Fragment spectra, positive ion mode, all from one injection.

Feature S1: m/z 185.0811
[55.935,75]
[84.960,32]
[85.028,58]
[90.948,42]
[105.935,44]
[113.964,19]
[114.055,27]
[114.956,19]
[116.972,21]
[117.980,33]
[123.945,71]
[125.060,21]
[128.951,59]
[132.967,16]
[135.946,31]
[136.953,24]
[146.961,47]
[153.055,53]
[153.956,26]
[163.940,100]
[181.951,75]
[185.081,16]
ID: Likely inorganic or metal-containing ion. Confidence 0.80. RT = 3 s

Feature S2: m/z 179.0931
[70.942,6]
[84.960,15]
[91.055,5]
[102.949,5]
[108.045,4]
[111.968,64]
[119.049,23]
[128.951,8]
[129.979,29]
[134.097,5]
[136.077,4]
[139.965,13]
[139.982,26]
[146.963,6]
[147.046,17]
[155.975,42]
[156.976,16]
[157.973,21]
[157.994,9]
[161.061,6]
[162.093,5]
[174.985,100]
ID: Ion formula C8H11N4O+; adduct and structure open. This scan alone may not settle the call. Much of the strong signal is not assigned to this ion. RT = 3 s

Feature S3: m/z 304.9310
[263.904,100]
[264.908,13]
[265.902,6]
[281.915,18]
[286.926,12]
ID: Likely inorganic or metal-containing ion. Confidence 0.80. RT = 5 s

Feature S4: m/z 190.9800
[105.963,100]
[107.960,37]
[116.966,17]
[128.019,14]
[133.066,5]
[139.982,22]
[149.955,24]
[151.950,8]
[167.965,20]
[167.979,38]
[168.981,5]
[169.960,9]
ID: Likely inorganic or metal-containing ion. Confidence 0.80. RT = 12 s

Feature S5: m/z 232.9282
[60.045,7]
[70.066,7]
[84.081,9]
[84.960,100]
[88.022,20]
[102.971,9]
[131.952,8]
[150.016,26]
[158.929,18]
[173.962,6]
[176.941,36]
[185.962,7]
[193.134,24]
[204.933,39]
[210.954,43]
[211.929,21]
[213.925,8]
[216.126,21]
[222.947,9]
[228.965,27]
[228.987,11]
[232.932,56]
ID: Likely inorganic or metal-containing ion. This scan alone may not settle the call. Confidence 0.78. RT = 14 s

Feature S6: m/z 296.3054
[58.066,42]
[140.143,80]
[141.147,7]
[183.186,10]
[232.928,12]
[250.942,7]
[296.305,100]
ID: Tentative composition C18H38N3+. Confidence 0.68. RT = 14 s.
Peak formulas, by exact mass: 58.066 C3H8N+; 140.143 C9H18N+; 183.186 C11H23N2+; 296.305 C18H38N3+ (precursor)

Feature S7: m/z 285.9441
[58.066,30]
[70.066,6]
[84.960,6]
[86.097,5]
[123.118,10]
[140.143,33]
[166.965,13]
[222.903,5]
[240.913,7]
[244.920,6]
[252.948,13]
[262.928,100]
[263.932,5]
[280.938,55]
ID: Likely inorganic or metal-containing ion. This scan alone may not settle the call. Confidence 0.78. RT = 15 s

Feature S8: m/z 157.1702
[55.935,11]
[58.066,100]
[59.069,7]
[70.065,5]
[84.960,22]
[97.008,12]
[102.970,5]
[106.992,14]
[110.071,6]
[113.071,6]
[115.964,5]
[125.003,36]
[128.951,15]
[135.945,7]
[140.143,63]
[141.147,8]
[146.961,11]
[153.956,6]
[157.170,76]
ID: Tentatively 4-Amino-2,2,6,6-tetramethylpyridine, CC1(C)CC(N)CC(C)(C)N1 (C9H20N2, [M+H]+). Confidence 0.65. RT = 15 s.
Peak formulas, by exact mass: 58.066 C3H8N+ loss of C6H13N; 70.065 C4H8N+ loss of C5H13N; 140.143 C9H18N+ loss of NH3; 157.170 C9H21N2+ (precursor)
Ranked candidates for C9H20N2 [M+H]+: 65% 4-Amino-2,2,6,6-tetramethylpyridine, CC1(C)CC(N)CC(C)(C)N1; 35% something else

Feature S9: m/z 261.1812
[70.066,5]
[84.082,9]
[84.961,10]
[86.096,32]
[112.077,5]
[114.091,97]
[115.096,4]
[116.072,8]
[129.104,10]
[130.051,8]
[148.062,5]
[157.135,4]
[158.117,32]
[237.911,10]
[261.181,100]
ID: Ion C12H25N2O4+, likely [M+H]+ of C12H24N2O4; structure open. Confidence 0.89. RT = 15 s.
Peak formulas, by exact mass: 70.066 C4H8N+; 84.082 C5H10N+; 86.096 C5H12N+; 112.077 C6H10NO+; 114.091 C6H12NO+; 116.072 C5H10NO2+; 129.104 C6H13N2O+; 130.051 C5H8NO3+; 157.135 C8H17N2O+; 158.117 C8H16NO2+; 261.181 C12H25N2O4+ (precursor)

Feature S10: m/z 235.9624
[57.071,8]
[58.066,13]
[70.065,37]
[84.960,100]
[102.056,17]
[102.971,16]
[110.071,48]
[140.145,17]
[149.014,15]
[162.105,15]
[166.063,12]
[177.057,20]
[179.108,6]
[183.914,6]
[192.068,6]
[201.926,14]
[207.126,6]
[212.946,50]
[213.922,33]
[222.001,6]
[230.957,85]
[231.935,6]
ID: Likely inorganic or metal-containing ion. Confidence 0.80. RT = 16 s

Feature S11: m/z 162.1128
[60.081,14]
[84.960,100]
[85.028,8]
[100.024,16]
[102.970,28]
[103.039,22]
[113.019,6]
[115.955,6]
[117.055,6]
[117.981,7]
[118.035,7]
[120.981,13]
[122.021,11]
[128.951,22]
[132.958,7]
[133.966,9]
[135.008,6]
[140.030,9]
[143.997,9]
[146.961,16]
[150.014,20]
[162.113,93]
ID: Tentative composition C7H16NO3+. Much of the strong signal is not assigned to this ion. RT = 16 s

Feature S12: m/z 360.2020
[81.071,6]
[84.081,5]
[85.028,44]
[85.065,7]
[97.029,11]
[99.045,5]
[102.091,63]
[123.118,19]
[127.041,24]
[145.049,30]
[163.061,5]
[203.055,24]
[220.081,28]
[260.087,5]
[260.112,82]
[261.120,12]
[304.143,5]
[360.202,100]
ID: Tentative composition C17H30NO7+. Confidence 0.84. RT = 17 s.
Peak formulas, by exact mass: 81.071 C6H9+; 84.081 C5H10N+; 85.028 C4H5O2+; 85.065 C5H9O+; 97.029 C5H5O2+; 99.045 C5H7O2+; 102.091 C5H12NO+; 123.118 C9H15+; 127.041 C6H7O3+; 145.049 C6H9O4+; 163.061 C6H11O5+; 203.055 C8H11O6+; 220.081 C8H14NO6+; 260.112 C11H18NO6+; 360.202 C17H30NO7+ (precursor)

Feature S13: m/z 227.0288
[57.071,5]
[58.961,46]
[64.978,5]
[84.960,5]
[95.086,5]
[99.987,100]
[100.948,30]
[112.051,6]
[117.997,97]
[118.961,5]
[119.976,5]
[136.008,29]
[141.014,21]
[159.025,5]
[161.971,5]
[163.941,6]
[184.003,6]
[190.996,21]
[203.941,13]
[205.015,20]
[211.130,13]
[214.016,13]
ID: Unassigned. RT = 18 s

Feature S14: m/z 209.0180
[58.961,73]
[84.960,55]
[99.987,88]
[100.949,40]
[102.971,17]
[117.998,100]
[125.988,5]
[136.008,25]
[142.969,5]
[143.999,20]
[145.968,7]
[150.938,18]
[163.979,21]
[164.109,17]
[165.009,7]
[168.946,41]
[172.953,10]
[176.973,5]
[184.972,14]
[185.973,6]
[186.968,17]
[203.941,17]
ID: Likely inorganic or metal-containing ion. Confidence 0.80. RT = 18 s

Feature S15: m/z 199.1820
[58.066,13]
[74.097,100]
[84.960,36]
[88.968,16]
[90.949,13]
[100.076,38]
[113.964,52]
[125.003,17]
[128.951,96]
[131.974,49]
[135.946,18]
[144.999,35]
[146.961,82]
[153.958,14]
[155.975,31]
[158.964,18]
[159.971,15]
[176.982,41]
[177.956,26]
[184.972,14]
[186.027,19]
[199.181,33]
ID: Tentative composition C11H23N2O+. This scan alone may not settle the call. Much of the strong signal is not assigned to this ion. RT = 19 s

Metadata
Instrument: Q Exactive
Study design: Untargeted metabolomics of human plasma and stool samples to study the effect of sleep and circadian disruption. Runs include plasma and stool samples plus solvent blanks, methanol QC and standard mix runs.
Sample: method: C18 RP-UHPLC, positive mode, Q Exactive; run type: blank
Study: ONR HumanStudy
Tags: Sleep
